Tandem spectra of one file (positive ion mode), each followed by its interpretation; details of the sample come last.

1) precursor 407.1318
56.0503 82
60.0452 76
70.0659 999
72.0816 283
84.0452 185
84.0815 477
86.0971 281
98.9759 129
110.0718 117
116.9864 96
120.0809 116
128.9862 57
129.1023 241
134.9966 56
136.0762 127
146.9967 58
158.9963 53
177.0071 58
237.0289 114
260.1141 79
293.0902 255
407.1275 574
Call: Low-mass fragments fit 136.0762 C8H10NO+, 129.1023 C6H13N2O+, 120.0809 C8H10N+, 110.0718 C5H8N3+, 86.0971 C5H12N+, 84.0815 C5H10N+, 84.0452 C4H6NO+. Commonly read as 84.0815 (lysine or pipecolate immonium), 84.0452 (glutamate or glutamine fragment), though other structures fit. Energy setting: 27.5.

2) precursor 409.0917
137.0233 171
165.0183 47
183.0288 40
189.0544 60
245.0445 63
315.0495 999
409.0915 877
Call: Ion formula C22H17O8+; adduct and structure open. Energy setting: 27.5.

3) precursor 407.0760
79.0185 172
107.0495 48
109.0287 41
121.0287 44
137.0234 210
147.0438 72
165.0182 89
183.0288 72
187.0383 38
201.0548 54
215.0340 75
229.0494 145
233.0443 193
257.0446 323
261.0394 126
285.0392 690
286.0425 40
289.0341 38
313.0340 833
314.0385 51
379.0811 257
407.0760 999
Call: Likely formula C22H14O8 ([M+H]+, ion C22H15O8+). Confidence 0.92. Energy setting: 27.5.
Annotated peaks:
79.0185 C5H3O+
107.0495 C7H7O+
109.0287 C6H5O2+
121.0287 C7H5O2+
137.0234 C7H5O3+
147.0438 C9H7O2+
165.0182 C8H5O4+
183.0288 C8H7O5+
201.0548 C12H9O3+
215.0340 C12H7O4+
229.0494 C13H9O4+
233.0443 C12H9O5+
257.0446 C14H9O5+
261.0394 C13H9O6+
285.0392 C15H9O6+
379.0811 C21H15O7+ (loss of CO)
407.0760 C22H15O8+ (precursor)

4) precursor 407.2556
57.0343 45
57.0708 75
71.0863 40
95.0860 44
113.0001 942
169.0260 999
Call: Likely formula C20H39O6P ([M+H]+, ion C20H40O6P+). Confidence 0.81. Energy setting: 27.5.
Annotated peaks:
57.0343 C3H5O+
57.0708 C4H9+
71.0863 C5H11+
95.0860 C7H11+
113.0001 CH6O4P+
169.0260 C4H10O5P+
Candidates, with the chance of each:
16% CCCCCCCCCCCCCCCC(=O)OCC1COP(=O)(OC)O1 as [M+H]+ (in silico)
9% CCCCCCCCCCCCCCCC(=O)OCC(O)COP(=O)(O)OC as [M+H-H2O]+
75% something else

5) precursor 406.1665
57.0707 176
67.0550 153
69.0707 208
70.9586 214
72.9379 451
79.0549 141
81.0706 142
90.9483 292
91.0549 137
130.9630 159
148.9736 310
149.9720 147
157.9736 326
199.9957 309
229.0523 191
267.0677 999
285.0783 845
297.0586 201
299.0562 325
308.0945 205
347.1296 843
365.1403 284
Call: Low-mass fragments fit 91.0549 C7H7+, 79.0549 C6H7+. Energy setting: 27.5.

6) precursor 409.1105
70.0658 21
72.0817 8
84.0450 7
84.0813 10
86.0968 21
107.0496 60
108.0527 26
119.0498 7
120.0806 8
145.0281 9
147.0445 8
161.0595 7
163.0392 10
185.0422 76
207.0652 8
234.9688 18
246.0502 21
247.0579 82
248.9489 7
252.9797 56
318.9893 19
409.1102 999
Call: Precursor loses C6H10O5 to 247.0579. Low-mass fragments fit 120.0806 C8H10N+, 107.0496 C7H7O+, 86.0968 C5H12N+, 84.0813 C5H10N+, 84.0450 C4H6NO+, 70.0658 C4H8N+. Commonly read as 86.0968 (leucine or isoleucine immonium), 70.0658 (proline immonium), though other structures fit. Energy setting: 27.5.

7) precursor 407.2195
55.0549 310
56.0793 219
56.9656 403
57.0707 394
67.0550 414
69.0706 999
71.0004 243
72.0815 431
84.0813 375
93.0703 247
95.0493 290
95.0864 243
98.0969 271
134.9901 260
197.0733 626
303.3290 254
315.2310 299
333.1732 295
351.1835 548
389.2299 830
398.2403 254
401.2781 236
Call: Low-mass fragments fit 98.0969 C6H12N+, 95.0493 C6H7O+, 93.0703 C7H9+, 84.0813 C5H10N+, 72.0815 C4H10N+, 55.0549 C4H7+. Commonly read as 84.0813 (lysine or pipecolate immonium), though other structures fit. Energy setting: 27.5.

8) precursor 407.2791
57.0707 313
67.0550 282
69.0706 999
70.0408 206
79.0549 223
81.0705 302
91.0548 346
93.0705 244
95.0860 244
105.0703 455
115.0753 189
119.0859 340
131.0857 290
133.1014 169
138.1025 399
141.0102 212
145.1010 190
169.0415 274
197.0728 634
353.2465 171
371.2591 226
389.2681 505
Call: Likely formula C24H38O5 ([M+H]+, ion C24H39O5+). Confidence 0.81. Energy setting: 27.5.
Annotated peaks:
57.0707 C4H9+
67.0550 C5H7+
69.0706 C5H9+
79.0549 C6H7+
81.0705 C6H9+
91.0548 C7H7+
93.0705 C7H9+
95.0860 C7H11+
105.0703 C8H9+
115.0753 C6H11O2+
119.0859 C9H11+
131.0857 C10H11+
133.1014 C10H13+
145.1010 C11H13+
371.2591 C24H35O3+ (loss of 2 H2O)
Candidates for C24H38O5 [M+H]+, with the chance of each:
15% 3-Dehydrocholic acid, CC(CCC(=O)O)C1CCC2C3C(O)CC4CC(=O)CCC4(C)C3CC(O)C12C
7% Alfaprostol, COC(=O)CCCC=CCC1C(O)CC(O)C1C#CC(O)CCC1CCCCC1
3% C=CCCC=CC=CCCCCCCC1CCC(C2CCC(CC(=O)O)OO2)O1
75% something else

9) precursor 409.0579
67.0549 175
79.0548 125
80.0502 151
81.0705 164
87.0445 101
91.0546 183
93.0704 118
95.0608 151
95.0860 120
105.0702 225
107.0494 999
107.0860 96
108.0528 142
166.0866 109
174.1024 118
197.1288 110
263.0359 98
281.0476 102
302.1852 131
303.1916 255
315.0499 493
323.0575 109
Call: Precursor loses C3H2O3 to 323.0575. Low-mass fragments fit 107.0860 C8H11+, 107.0494 C7H7O+, 105.0702 C8H9+, 95.0860 C7H11+, 95.0608 C5H7N2+, 93.0704 C7H9+, 91.0546 C7H7+, 87.0445 C4H7O2+, 81.0705 C6H9+, 80.0502 C5H6N+, 79.0548 C6H7+, 67.0549 C5H7+. Commonly read as 91.0546 (benzyl or tropylium), though other structures fit. Energy setting: 27.5.

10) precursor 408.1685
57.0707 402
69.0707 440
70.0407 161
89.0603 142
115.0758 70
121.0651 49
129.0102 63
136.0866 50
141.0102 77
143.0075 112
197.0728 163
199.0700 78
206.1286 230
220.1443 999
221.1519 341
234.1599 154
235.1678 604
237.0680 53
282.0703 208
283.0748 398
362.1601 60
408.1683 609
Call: Best ion formula, uncertain: C20H27ClN3O4+. Confidence 0.69. Energy setting: 27.5.
Annotated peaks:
57.0707 C4H9+
69.0707 C5H9+
115.0758 C6H11O2+
121.0651 C8H9O+
129.0102 C6H6ClO+
136.0866 C7H10N3+
141.0102 C7H6ClO+
197.0728 C11H14ClO+
206.1286 C11H16N3O+
220.1443 C12H18N3O+
221.1519 C12H19N3O+•
234.1599 C13H20N3O+
235.1678 C13H21N3O+•
237.0680 C13H14ClO2+
283.0748 C14H16ClO4+
408.1683 C20H27ClN3O4+ (precursor)

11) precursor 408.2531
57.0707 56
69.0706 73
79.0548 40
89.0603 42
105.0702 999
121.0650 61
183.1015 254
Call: Best ion formula, uncertain: C26H34NO3+. Confidence 0.84. Energy setting: 27.5.
Annotated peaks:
57.0707 C4H9+
69.0706 C5H9+
79.0548 C6H7+
105.0702 C8H9+
121.0650 C8H9O+
183.1015 C10H15O3+

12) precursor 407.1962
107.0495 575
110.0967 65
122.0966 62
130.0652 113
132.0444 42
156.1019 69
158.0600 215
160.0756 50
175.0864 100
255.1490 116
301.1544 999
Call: Low-mass fragments fit 158.0600 C10H8NO+, 156.1019 C8H14NO2+, 130.0652 C9H8N+, 122.0966 C8H12N+, 110.0967 C7H12N+, 107.0495 C7H7O+. Energy setting: 27.5.

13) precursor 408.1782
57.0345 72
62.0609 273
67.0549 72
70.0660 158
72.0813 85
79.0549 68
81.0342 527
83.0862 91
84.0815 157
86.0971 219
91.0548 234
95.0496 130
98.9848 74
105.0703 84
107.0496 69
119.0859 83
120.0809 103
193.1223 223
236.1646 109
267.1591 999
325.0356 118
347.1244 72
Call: Best ion formula, uncertain: C17H31NO8P+. Confidence 0.58. Energy setting: 27.5.
Annotated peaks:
57.0345 C3H5O+
62.0609 C2H8NO+
67.0549 C5H7+
70.0660 C4H8N+
72.0813 C4H10N+
79.0549 C6H7+
81.0342 C5H5O+
83.0862 C6H11+
84.0815 C5H10N+
86.0971 C5H12N+
91.0548 C7H7+
95.0496 C6H7O+
98.9848 H4O4P+
105.0703 C8H9+
107.0496 C7H7O+
119.0859 C9H11+
120.0809 C8H10N+
193.1223 C12H17O2+
236.1646 C14H22NO2+
267.1591 C15H23O4+

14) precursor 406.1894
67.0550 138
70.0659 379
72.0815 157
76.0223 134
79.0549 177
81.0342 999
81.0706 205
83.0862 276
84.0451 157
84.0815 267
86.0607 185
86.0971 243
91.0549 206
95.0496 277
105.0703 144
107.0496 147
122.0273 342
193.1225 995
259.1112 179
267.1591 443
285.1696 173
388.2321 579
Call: Low-mass fragments fit 107.0496 C7H7O+, 105.0703 C8H9+, 95.0496 C6H7O+, 91.0549 C7H7+, 86.0971 C5H12N+, 86.0607 C4H8NO+, 84.0815 C5H10N+, 84.0451 C4H6NO+, 83.0862 C6H11+, 81.0706 C6H9+, 81.0342 C5H5O+, 79.0549 C6H7+. Commonly read as 91.0549 (benzyl or tropylium), 86.0971 (leucine or isoleucine immonium), 84.0815 (lysine or pipecolate immonium), though other structures fit. Energy setting: 27.5.

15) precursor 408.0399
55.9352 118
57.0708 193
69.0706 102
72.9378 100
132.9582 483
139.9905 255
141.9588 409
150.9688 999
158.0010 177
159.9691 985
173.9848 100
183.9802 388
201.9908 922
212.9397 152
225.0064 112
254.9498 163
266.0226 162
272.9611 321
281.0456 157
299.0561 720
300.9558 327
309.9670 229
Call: Reads as inorganic or metal-containing ion. Confidence 0.65. Energy setting: 27.5.

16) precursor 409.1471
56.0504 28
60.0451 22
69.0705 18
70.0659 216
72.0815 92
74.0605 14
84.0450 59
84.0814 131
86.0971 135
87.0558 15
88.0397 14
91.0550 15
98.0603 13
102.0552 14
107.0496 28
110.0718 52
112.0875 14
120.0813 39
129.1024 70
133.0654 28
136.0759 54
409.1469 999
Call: Low-mass fragments fit 136.0759 C8H10NO+, 129.1024 C6H13N2O+, 120.0813 C8H10N+, 112.0875 C5H10N3+, 110.0718 C5H8N3+, 107.0496 C7H7O+, 102.0552 C4H8NO2+, 98.0603 C5H8NO+, 91.0550 C7H7+, 88.0397 C3H6NO2+, 87.0558 C3H7N2O+, 86.0971 C5H12N+, 84.0814 C5H10N+, 84.0450 C4H6NO+, 74.0605 C3H8NO+, 69.0705 C5H9+. Commonly read as 136.0759 (tyrosine immonium), 120.0813 (phenylalanine immonium), 110.0718 (histidine immonium), though other structures fit. Energy setting: 27.5.

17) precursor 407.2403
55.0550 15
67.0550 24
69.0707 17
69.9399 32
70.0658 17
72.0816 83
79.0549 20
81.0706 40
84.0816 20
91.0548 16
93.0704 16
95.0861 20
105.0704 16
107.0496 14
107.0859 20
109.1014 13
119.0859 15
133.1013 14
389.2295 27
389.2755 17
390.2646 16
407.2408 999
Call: Low-mass fragments fit 133.1013 C10H13+, 119.0859 C9H11+, 109.1014 C8H13+, 107.0859 C8H11+, 107.0496 C7H7O+, 105.0704 C8H9+, 95.0861 C7H11+, 93.0704 C7H9+, 91.0548 C7H7+, 81.0706 C6H9+, 79.0549 C6H7+, 70.0658 C4H8N+. Commonly read as 91.0548 (benzyl or tropylium), 70.0658 (proline immonium), though other structures fit. Energy setting: 27.5.

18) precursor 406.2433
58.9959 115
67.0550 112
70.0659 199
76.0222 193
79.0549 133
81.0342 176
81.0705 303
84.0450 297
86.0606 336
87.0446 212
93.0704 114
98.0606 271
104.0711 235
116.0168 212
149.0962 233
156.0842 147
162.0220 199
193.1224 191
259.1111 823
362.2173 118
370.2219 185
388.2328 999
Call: Likely formula C19H35NO8 ([M+H]+, ion C19H36NO8+). Confidence 0.83. Energy setting: 27.5.
Annotated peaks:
67.0550 C5H7+
70.0659 C4H8N+
79.0549 C6H7+
81.0342 C5H5O+
81.0705 C6H9+
84.0450 C4H6NO+
86.0606 C4H8NO+
87.0446 C4H7O2+
93.0704 C7H9+
98.0606 C5H8NO+
104.0711 C4H10NO2+
149.0962 C10H13O+
193.1224 C12H17O2+
362.2173 C17H32NO7+ (loss of C2H4O)

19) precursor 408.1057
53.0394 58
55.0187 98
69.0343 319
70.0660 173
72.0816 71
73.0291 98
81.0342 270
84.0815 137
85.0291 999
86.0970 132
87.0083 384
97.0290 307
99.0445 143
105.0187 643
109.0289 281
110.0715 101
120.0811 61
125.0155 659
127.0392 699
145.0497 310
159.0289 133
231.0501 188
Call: Low-mass fragments fit 145.0497 C6H9O4+, 127.0392 C6H7O3+, 120.0811 C8H10N+, 110.0715 C5H8N3+, 109.0289 C6H5O2+, 105.0187 C3H5O4+, 99.0445 C5H7O2+, 97.0290 C5H5O2+, 87.0083 C3H3O3+, 86.0970 C5H12N+, 85.0291 C4H5O2+, 84.0815 C5H10N+, 81.0342 C5H5O+, 73.0291 C3H5O2+. Tentative formulas, best first: C16H23ClNO9+ (score 0.12, explains 82%). Energy setting: 27.5.

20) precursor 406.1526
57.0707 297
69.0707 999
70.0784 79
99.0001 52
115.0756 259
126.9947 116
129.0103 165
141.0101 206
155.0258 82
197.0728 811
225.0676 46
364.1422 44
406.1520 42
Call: Best ion formula, uncertain: C20H25ClN3O4+. Confidence 0.59. Energy setting: 27.5.
Annotated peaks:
57.0707 C4H9+
69.0707 C5H9+
99.0001 C5H4Cl+
115.0756 C6H11O2+
126.9947 C6H4ClO+
129.0103 C6H6ClO+
141.0101 C7H6ClO+
155.0258 C8H8ClO+
197.0728 C11H14ClO+
225.0676 C12H14ClO2+
364.1422 C18H23ClN3O3+ (loss of C2H2O)
406.1520 C20H25ClN3O4+ (precursor)

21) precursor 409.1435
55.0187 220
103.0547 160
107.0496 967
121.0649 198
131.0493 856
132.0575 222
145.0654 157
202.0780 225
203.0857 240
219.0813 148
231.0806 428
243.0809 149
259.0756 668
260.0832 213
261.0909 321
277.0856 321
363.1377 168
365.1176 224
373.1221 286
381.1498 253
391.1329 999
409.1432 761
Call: Likely formula C27H20O4 ([M+H]+, ion C27H21O4+). Confidence 0.79. Energy setting: 27.5.
Annotated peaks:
55.0187 C3H3O+
103.0547 C8H7+
107.0496 C7H7O+
121.0649 C8H9O+
131.0493 C9H7O+
132.0575 C9H8O+•
145.0654 C10H9O+
202.0780 C16H10+•
203.0857 C16H11+
219.0813 C16H11O+
231.0806 C17H11O+
243.0809 C18H11O+
259.0756 C18H11O2+
260.0832 C18H12O2+•
261.0909 C18H13O2+
365.1176 C25H17O3+ (loss of C2H4O)
381.1498 C26H21O3+ (loss of CO)
391.1329 C27H19O3+ (loss of H2O)
409.1432 C27H21O4+ (precursor)
Candidates, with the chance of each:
21% Cc1c(-c2ccc(O)cc2)cc(-c2ccc(C=O)cc2)cc1-c1ccc(C(=O)O)cc1 as [M+H]+
3% Pulveraven A, COC(=O)C(c1ccccc1)C(C1=C(O)C(=Cc2ccccc2)OC1=O)c1ccccc1 as [M+H-H2O]+
3% C=c1ccc2c(c1)Oc1c(ccc3cc(O)ccc13)C=2c1cc(C)c(C)cc1C(=O)O as [M+H]+
73% something else

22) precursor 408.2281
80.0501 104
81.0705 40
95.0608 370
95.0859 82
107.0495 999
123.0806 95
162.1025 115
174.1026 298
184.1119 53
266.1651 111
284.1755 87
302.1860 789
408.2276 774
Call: Best ion formula, uncertain: C24H30N3O3+. Confidence 0.59. Energy setting: 27.5.
Annotated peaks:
80.0501 C5H6N+
81.0705 C6H9+
95.0608 C5H7N2+
95.0859 C7H11+
107.0495 C7H7O+
123.0806 C8H11O+
162.1025 C9H12N3+
174.1026 C10H12N3+
184.1119 C13H14N+
266.1651 C17H20N3+
408.2276 C24H30N3O3+ (precursor)
Candidates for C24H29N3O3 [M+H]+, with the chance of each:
21% O=C(Cc1ccccc1)N1CC2CC(O)CN2C2(CN(Cc3ccccc3O)C2)C1
9% CC(=O)NC12CN(Cc3ccc(O)cc3)CCC1C(c1ccccc1)N(C(C)=O)C2
4% CC(=O)NC12CN(C(C)=O)CCC1C(c1ccccc1)N(Cc1ccc(O)cc1)C2
66% something else

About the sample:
Source given for the study: Cucurbita moschata
Acquired on: Q Exactive
Project: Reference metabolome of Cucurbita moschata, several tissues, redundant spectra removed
